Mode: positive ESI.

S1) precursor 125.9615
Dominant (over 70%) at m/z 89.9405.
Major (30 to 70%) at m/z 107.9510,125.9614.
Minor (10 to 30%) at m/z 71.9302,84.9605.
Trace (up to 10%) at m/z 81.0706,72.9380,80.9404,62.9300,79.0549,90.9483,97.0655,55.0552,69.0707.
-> Likely inorganic or metal-containing ion. Estimated probability 0.80. Observed at 7.8 min.

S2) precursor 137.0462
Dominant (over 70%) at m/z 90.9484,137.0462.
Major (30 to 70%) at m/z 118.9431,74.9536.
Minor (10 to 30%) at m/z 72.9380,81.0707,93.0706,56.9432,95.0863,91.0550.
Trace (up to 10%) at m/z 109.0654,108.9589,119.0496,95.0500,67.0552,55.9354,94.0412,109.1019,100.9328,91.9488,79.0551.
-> Best ion formula, uncertain: C5H5N4O+. Much of the strong signal is not assigned to this ion. Observed at 7.8 min.

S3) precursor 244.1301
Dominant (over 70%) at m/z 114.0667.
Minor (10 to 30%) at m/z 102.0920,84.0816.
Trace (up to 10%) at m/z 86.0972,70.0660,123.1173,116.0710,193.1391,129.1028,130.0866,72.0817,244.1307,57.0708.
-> Best ion formula, uncertain: C10H18N3O4+. The call may need more than this one scan. Estimated probability 0.71. Observed at 7.8 min.
Candidates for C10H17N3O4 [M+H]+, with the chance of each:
  Pro-Gly-Ala, CC(NC(=O)CNC(=O)C1CCCN1)C(=O)O (29%)
  other (71%)
Annotated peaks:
  70.0660 = C4H8N+ loss of C6H10N2O4
  84.0816 = C5H10N+ loss of C5H8N2O4
  86.0972 = C5H12N+ loss of C5H6N2O4
  102.0920 = C5H12NO+ loss of C5H6N2O3
  114.0667 = C4H8N3O+ loss of C6H10O3
  116.0710 = C5H10NO2+ loss of C5H8N2O2
  123.1173 = C9H15+ loss of CH3N3O4
  244.1307 = precursor

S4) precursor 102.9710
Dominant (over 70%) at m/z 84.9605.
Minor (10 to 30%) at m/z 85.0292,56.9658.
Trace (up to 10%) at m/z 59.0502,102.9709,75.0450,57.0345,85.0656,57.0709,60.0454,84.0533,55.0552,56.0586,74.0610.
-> Neutral losses: H2O to 84.9605, CH2O2 to 56.9658. Observed at 7.8 min.

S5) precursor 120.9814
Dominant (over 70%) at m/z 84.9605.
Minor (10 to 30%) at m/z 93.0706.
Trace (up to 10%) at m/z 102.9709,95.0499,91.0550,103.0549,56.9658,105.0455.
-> Likely inorganic or metal-containing ion. Estimated probability 0.80. Observed at 7.9 min.

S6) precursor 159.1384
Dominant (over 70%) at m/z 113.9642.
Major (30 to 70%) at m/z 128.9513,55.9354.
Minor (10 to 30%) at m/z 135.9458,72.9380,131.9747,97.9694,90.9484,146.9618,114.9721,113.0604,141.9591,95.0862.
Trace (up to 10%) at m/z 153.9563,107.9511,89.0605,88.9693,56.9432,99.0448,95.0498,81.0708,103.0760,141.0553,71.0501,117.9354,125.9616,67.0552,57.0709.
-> Likely formula C9H18O2 ([M+H]+, ion C9H19O2+). Much of the strong signal is not assigned to this ion. Observed at 7.9 min.

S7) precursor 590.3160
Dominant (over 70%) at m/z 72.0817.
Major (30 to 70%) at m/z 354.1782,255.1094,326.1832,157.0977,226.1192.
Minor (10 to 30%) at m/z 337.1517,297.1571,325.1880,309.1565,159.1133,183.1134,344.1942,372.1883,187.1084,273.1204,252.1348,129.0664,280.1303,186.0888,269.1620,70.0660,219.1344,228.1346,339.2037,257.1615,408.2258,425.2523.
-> Low-mass fragments fit 129.0664 C5H9N2O2+, 72.0817 C4H10N+, 70.0660 C4H8N+. Observed at 7.9 min.

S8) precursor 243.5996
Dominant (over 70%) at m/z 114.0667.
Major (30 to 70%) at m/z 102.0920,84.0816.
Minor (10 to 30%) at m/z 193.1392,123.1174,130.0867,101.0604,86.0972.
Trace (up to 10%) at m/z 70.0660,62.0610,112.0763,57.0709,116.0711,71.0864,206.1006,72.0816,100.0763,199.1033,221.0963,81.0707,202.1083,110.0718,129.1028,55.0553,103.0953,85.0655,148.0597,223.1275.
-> Unassigned. Observed at 7.9 min.

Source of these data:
Source: Mus musculus
Mass spectrometer: Q-Exactive
Study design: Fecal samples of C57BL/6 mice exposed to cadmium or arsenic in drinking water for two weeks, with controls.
Run details: material: feces; strain: C57BL/6; time: 2 weeks exposure; method: nanoLC Q-Exactive positive DDA; medium: drinking water
Project: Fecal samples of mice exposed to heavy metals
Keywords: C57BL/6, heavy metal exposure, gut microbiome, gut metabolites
